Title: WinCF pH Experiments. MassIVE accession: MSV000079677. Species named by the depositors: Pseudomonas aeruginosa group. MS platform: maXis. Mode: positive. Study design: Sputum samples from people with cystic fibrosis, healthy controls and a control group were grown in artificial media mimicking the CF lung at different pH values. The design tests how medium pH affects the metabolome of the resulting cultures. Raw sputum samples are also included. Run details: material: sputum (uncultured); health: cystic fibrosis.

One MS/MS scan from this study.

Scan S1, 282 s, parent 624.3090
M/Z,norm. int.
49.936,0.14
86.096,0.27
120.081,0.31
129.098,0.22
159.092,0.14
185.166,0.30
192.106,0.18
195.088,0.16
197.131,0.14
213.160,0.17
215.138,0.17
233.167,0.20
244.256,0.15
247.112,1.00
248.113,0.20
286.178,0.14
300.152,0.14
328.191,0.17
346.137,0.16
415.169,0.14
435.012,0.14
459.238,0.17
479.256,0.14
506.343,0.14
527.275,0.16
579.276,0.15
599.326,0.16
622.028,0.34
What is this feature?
By mass alone: 159.092 C10H11N2+, 120.081 C8H10N+, 86.096 C5H12N+. No formula scored well. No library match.
